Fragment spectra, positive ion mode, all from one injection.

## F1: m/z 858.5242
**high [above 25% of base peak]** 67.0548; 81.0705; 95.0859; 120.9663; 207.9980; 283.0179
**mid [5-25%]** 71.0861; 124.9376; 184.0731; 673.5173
Small ions: 95.0859 C7H11+, 81.0705 C6H9+, 71.0861 C5H11+, 67.0548 C5H7+. No formula scored well. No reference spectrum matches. Retention 328 s.

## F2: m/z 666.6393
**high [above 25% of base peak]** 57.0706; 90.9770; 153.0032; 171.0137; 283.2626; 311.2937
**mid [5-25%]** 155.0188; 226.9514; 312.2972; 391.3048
Ion formula C42H84NO4+; adduct and structure open. This scan alone may not settle the call. Much of the strong signal is not assigned to this ion. Retention 309 s.

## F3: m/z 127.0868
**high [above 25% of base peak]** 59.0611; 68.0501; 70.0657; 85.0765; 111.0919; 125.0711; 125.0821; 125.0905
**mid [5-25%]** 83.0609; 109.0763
Ion formula C6H11N2O+; adduct and structure open. Retention 317 s.

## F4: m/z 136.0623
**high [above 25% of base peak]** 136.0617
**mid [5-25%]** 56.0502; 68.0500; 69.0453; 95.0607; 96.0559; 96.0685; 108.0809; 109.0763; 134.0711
Ion formula C5H6N5+; adduct and structure open. Retention 312 s.

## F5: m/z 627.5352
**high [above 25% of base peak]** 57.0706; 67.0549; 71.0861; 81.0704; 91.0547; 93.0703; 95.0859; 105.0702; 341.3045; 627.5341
Ion formula probably C41H71O4+. Estimated probability 0.51. Retention 337 s.
Annotated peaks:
  57.0706 = C4H9+
  67.0549 = C5H7+
  71.0861 = C5H11+
  81.0704 = C6H9+
  91.0547 = C7H7+
  93.0703 = C7H9+
  95.0859 = C7H11+
  105.0702 = C8H9+
  341.3045 = C21H41O3+
  627.5341 = C41H71O4+ precursor

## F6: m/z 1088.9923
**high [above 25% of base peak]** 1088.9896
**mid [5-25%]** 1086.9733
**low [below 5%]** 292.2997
Ion formula C70H131NNaO5+; adduct and structure open. This ion alone may not settle the call. Retention 310 s.

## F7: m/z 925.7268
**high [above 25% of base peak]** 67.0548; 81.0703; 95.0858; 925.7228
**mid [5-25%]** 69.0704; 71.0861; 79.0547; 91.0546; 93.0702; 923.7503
Ion formula probably C59H98NaO6+. Retention 326 s.
Annotated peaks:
  67.0548 = C5H7+
  69.0704 = C5H9+
  71.0861 = C5H11+
  79.0547 = C6H7+
  81.0703 = C6H9+
  91.0546 = C7H7+
  93.0702 = C7H9+
  95.0858 = C7H11+
  925.7228 = C59H98NaO6+ precursor

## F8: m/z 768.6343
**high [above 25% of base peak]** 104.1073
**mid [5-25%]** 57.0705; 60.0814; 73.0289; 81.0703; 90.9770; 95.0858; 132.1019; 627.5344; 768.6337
Small ions: 132.1019 C6H14NO2+, 104.1073 C5H14NO+, 95.0858 C7H11+, 81.0703 C6H9+, 73.0289 C3H5O2+, 60.0814 C3H10N+, 57.0705 C4H9+. No formula scored well. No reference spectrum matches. Retention 311 s.

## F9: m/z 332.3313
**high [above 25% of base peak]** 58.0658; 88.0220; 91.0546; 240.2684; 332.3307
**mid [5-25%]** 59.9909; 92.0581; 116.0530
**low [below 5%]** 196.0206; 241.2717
[M]+ of C23H42N; probably Benzyl-dimethyl-tetradecylammonium, CCCCCCCCCCCCCC[N+](C)(C)Cc1ccccc1 or a near isomer. Likely class: Benzene and substituted derivatives. Estimated probability 0.79. Retention 333 s.
Annotated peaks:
  58.0658 = C3H8N+
  91.0546 = C7H7+
  240.2684 = C16H34N+ loss of C7H8
  332.3307 = C23H42N+ precursor
Candidates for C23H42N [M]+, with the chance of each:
  Benzyl-dimethyl-tetradecylammonium, CCCCCCCCCCCCCC[N+](C)(C)Cc1ccccc1: 0.79
  not listed: 0.21

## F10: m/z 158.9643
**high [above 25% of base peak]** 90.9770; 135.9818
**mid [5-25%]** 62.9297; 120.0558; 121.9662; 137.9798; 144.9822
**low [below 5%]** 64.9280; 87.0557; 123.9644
Likely inorganic or metal-containing ion. Estimated probability 0.80. Retention 310 s.

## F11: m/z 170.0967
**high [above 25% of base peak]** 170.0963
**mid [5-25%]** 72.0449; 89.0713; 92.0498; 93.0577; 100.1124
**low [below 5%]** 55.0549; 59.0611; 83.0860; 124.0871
Ion formula C12H12N+; adduct and structure open. Retention 326 s.

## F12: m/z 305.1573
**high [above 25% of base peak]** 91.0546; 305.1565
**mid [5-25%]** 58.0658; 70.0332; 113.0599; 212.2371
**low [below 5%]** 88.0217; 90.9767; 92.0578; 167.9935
Small ions: 113.0599 C6H9O2+, 91.0546 C7H7+, 58.0658 C3H8N+. No formula scored well. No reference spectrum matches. Retention 323 s.

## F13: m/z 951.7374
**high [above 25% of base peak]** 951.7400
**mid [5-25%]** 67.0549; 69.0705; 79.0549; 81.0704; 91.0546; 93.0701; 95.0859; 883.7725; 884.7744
Ion formula probably C61H100NaO6+. Retention 317 s.
Annotated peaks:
  67.0549 = C5H7+
  69.0705 = C5H9+
  79.0549 = C6H7+
  81.0704 = C6H9+
  91.0546 = C7H7+
  93.0701 = C7H9+
  95.0859 = C7H11+
  951.7400 = C61H100NaO6+ precursor

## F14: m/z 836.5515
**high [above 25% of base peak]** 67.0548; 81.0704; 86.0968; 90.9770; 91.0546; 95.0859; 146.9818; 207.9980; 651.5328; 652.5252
Small ions: 95.0859 C7H11+, 91.0546 C7H7+, 86.0968 C5H12N+, 81.0704 C6H9+, 67.0548 C5H7+. No formula scored well. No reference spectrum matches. Retention 330 s.

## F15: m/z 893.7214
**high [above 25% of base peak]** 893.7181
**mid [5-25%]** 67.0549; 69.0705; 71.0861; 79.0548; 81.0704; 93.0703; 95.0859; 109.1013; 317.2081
Likely formula C55H98O7 ([M+Na]+, ion C55H98NaO7+). Likely class: Glycerolipids. Estimated probability 0.75. Retention 320 s.
Annotated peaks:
  67.0549 = C5H7+
  69.0705 = C5H9+
  71.0861 = C5H11+
  79.0548 = C6H7+
  81.0704 = C6H9+
  93.0703 = C7H9+
  95.0859 = C7H11+
  109.1013 = C8H13+
  317.2081 = C18H30NaO3+

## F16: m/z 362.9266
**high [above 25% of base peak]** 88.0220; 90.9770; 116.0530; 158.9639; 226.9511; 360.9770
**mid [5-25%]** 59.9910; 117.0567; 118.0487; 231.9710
Likely inorganic or metal-containing ion. Estimated probability 0.80. Retention 330 s.

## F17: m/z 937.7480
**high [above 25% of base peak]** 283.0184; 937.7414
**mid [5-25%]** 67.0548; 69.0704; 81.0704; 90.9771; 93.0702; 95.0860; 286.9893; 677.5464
Small ions: 95.0860 C7H11+, 93.0702 C7H9+, 81.0704 C6H9+, 69.0704 C5H9+, 67.0548 C5H7+. No formula scored well. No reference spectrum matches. Retention 328 s.

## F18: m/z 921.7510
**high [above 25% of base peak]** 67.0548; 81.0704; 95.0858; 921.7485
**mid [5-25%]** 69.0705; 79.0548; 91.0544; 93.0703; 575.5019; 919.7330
Ion formula probably C57H102NaO7+. Retention 311 s.
Annotated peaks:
  67.0548 = C5H7+
  69.0705 = C5H9+
  79.0548 = C6H7+
  81.0704 = C6H9+
  91.0544 = C7H7+
  93.0703 = C7H9+
  95.0858 = C7H11+
  575.5019 = C35H68NaO4+
  921.7485 = C57H102NaO7+ precursor

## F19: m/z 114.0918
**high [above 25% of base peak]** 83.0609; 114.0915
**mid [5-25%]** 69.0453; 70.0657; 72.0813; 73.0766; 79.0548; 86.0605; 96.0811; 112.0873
Likely formula C6H11NO ([M+H]+, ion C6H12NO+). Retention 324 s.

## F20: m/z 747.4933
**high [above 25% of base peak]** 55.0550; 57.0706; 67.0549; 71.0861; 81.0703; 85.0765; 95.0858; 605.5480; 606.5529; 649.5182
Ion formula probably C41H73NaO8P+. The call may need more than this one scan. Estimated probability 0.68. Retention 308 s.
Annotated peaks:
  55.0550 = C4H7+
  57.0706 = C4H9+
  67.0549 = C5H7+
  71.0861 = C5H11+
  81.0703 = C6H9+
  95.0858 = C7H11+
  649.5182 = C41H70NaO4+ loss of H3PO4

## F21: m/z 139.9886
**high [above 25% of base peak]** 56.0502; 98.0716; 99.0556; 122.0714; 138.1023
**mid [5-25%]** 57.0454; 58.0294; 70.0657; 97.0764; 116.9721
No formula scored well. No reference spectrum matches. Retention 317 s.

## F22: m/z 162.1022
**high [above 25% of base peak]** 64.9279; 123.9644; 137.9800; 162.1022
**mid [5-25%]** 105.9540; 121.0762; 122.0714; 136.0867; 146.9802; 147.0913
Ion formula probably C9H12N3+. The call may need more than this one scan. Retention 331 s.

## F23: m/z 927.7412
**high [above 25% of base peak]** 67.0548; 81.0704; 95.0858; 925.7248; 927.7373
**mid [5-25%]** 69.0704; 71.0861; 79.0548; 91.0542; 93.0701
Small ions: 95.0858 C7H11+, 93.0701 C7H9+, 91.0542 C7H7+, 81.0704 C6H9+, 79.0548 C6H7+, 71.0861 C5H11+, 69.0704 C5H9+, 67.0548 C5H7+. No formula scored well. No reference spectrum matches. Retention 313 s.

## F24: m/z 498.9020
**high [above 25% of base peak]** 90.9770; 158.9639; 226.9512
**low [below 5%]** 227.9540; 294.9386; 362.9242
Reads as salt cluster ion (C7H3O10F6Na6+). Estimated probability 0.96. Retention 332 s.

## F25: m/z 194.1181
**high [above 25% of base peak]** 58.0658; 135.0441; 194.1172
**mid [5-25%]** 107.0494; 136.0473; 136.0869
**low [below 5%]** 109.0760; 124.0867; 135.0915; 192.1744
Likely formula C11H15NO2 ([M+H]+, ion C11H16NO2+). This scan alone may not settle the call. Estimated probability 0.73. Retention 335 s.
Annotated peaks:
  58.0658 = C3H8N+ loss of C8H8O2
  107.0494 = C7H7O+ loss of C4H9NO
  135.0441 = C8H7O2+ loss of C3H9N
  194.1172 = C11H16NO2+ precursor

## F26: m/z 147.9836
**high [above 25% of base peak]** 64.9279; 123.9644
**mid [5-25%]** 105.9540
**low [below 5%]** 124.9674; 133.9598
Likely inorganic or metal-containing ion. Estimated probability 0.80. Retention 329 s.

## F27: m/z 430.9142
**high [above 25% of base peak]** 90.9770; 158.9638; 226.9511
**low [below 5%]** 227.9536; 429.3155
Likely inorganic or metal-containing ion. Estimated probability 0.80. Retention 315 s.

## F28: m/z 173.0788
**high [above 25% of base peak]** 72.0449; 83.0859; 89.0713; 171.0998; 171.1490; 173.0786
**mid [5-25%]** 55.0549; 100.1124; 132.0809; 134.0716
Small ions: 134.0716 C7H8N3+. No formula scored well. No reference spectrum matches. Retention 313 s.

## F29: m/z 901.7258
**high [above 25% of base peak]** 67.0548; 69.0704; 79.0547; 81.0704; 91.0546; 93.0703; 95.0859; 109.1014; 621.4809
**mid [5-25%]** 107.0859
Ion formula probably C57H98NaO6+. Retention 315 s.
Annotated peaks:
  67.0548 = C5H7+
  69.0704 = C5H9+
  79.0547 = C6H7+
  81.0704 = C6H9+
  91.0546 = C7H7+
  93.0703 = C7H9+
  95.0859 = C7H11+
  107.0859 = C8H11+
  109.1014 = C8H13+

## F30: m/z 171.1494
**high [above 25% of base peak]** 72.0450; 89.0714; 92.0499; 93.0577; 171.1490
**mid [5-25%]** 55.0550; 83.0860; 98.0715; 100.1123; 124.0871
Likely formula C9H18N2O ([M+H]+, ion C9H19N2O+). Estimated probability 0.90. Retention 313 s.
Annotated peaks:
  55.0550 = C4H7+ loss of C5H12N2O
  72.0450 = C3H6NO+ loss of C6H13N
  83.0860 = C6H11+ loss of C3H8N2O
  89.0714 = C3H9N2O+ loss of C6H10
  92.0499 = C6H6N+ loss of C3H13NO
  93.0577 = C6H7N+•
  100.1123 = C6H14N+ loss of C3H5NO
  171.1490 = C9H19N2O+ precursor
Candidates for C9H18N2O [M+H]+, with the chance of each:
  3-Cyclohexyl-1,1-dimethylurea, CN(C)C(=O)NC1CCCCC1: 0.32
  not listed: 0.68

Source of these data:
Instrument: Q Exactive Plus
Study design: Large intestine tissue from mice infected with Trypanosoma cruzi (acute stage) or uninfected was profiled by untargeted metabolomics. Infected mice were treated for 10 days with carnitine, benznidazole or vehicle to see how treatment changes the gut metabolome.
Method: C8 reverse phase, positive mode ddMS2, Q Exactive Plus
Run type: blank
Study: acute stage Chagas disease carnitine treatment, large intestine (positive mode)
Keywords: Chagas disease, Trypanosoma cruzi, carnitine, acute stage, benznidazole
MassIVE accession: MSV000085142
